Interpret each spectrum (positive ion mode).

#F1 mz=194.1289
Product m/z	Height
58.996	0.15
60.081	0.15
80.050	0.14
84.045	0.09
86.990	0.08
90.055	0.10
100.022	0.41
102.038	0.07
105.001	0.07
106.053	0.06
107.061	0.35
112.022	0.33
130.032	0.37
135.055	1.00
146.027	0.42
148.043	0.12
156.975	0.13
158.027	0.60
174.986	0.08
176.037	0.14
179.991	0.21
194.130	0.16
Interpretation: Losses from the precursor: C3H9N to 135.055. Low-mass fragments fit 107.061 C6H7N2+, 84.045 C4H6NO+, 80.050 C5H6N+, 60.081 C3H10N+. It comes off at 0.3 min.

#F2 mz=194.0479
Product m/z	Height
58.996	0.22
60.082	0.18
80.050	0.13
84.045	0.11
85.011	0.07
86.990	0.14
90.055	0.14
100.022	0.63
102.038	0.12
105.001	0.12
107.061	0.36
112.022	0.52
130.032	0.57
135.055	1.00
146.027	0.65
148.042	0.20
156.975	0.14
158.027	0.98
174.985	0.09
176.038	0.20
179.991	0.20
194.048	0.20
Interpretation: C6H12NO4S+; most likely C6H11NO4S as [M+H]+. No structure assigned. It comes off at 0.3 min.
Peaks:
- m/z 58.996 C2H3S+
- m/z 60.082 C3H10N+
- m/z 80.050 C5H6N+
- m/z 84.045 C4H6NO+
- m/z 85.011 C4H5S+
- m/z 86.990 C3H3OS+
- m/z 90.055 C3H8NO2+
- m/z 100.022 C4H6NS+ (loss of C2H6O4)
- m/z 102.038 C4H8NS+ (loss of C2H4O4)
- m/z 105.001 C3H5O2S+ (loss of C3H7NO2)
- m/z 112.022 C5H6NS+ (loss of CH6O4)
- m/z 130.032 C5H8NOS+ (loss of CH2O2 + H2O)
- m/z 146.027 C5H8NO2S+ (loss of CH4O2)
- m/z 148.042 C5H10NO2S+ (loss of CH2O2)
- m/z 158.027 C6H8NO2S+ (loss of 2 H2O)
- m/z 176.038 C6H10NO3S+ (loss of H2O)
- m/z 194.048 C6H12NO4S+ precursor
Chance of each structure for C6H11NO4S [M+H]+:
- 2-(1,2-dihydroxyethyl)-1,3-thiazolidine-4-carboxylic acid, O=C(O)C1CSC(C(O)CO)N1: 0.15
- O=C(O)C1CSC(O)C(CO)N1 (in silico): 0.03
- something else: 0.82

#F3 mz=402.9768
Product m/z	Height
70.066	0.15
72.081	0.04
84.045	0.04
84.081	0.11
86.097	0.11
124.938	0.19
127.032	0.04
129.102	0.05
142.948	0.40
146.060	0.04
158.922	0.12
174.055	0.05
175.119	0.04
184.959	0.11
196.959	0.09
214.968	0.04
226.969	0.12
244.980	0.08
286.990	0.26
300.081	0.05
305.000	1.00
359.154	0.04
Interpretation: Losses from the precursor: H3PO4 to 305.000. Low-mass fragments fit 86.097 C5H12N+, 84.081 C5H10N+, 70.066 C4H8N+. It comes off at 0.4 min.

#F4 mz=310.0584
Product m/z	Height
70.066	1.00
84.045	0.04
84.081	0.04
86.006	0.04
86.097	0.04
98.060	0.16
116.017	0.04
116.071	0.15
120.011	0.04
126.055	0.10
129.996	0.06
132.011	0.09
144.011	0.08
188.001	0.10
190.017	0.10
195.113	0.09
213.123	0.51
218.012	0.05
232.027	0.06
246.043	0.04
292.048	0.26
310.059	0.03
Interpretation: Losses from the precursor: H2O to 292.048. Low-mass fragments fit 126.055 C6H8NO2+, 116.071 C5H10NO2+, 98.060 C5H8NO+, 70.066 C4H8N+. It comes off at 0.5 min.

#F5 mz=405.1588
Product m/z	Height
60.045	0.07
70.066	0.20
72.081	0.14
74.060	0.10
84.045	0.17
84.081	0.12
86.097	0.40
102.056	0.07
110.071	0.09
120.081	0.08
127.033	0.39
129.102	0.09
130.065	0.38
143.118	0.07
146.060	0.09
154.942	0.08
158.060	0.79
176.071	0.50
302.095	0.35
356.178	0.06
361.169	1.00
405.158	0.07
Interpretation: Tentative formulas, best first: C19H25N4O4S+ 0.23. Low-mass fragments fit 130.065 C9H8N+, 120.081 C8H10N+, 110.071 C5H8N3+, 102.056 C4H8NO2+, 86.097 C5H12N+, 84.081 C5H10N+, 84.045 C4H6NO+, 74.060 C3H8NO+, 72.081 C4H10N+, 70.066 C4H8N+, 60.045 C2H6NO+. It comes off at 0.7 min.

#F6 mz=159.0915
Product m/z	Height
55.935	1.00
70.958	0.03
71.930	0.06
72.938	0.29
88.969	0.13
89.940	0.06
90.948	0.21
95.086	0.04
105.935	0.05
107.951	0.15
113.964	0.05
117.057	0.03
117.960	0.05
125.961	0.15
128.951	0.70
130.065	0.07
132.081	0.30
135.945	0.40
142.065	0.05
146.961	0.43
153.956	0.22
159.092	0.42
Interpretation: Reads as inorganic or metal-containing ion. It comes off at 1.0 min.

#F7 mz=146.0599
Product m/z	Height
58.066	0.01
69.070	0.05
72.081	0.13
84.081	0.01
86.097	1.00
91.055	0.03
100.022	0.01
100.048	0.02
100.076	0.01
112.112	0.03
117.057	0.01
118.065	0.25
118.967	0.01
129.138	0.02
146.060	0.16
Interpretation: The ion is C9H8NO+. Some main peaks are unassigned, so the spectrum may be mixed. It comes off at 1.1 min.

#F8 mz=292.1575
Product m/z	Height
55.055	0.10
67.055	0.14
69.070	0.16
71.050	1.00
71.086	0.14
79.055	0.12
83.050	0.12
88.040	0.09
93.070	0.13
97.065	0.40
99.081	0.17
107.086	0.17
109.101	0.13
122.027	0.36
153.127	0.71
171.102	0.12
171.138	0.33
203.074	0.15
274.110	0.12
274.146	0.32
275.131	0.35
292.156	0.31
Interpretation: C13H26NO4S+; most likely C13H25NO4S as [M+H]+. No structure assigned. Likely class: Carboxylic acids and derivatives. It comes off at 2.4 min.
Peaks:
- m/z 55.055 C4H7+
- m/z 67.055 C5H7+
- m/z 69.070 C5H9+
- m/z 71.050 C4H7O+
- m/z 71.086 C5H11+
- m/z 79.055 C6H7+
- m/z 83.050 C5H7O+
- m/z 88.040 C3H6NO2+
- m/z 93.070 C7H9+
- m/z 97.065 C6H9O+
- m/z 99.081 C6H11O+
- m/z 107.086 C8H11+
- m/z 109.101 C8H13+
- m/z 122.027 C3H8NO2S+
- m/z 153.127 C10H17O+
- m/z 171.102 C9H15O3+
- m/z 171.138 C10H19O2+
- m/z 203.074 C9H15O3S+ (loss of C4H11NO)
- m/z 275.131 C13H23O4S+ (loss of NH3)
- m/z 292.156 C13H26NO4S+ precursor

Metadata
Species: Golden Syrian hamster
MS platform: Q Exactive Plus
Study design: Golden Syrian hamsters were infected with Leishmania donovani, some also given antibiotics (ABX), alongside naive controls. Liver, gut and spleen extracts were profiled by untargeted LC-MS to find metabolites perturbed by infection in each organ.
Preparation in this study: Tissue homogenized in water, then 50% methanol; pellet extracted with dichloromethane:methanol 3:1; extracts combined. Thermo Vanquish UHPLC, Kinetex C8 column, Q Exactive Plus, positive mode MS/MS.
Material: gut
Health: uninfected
Treatment: no antibiotics
Method: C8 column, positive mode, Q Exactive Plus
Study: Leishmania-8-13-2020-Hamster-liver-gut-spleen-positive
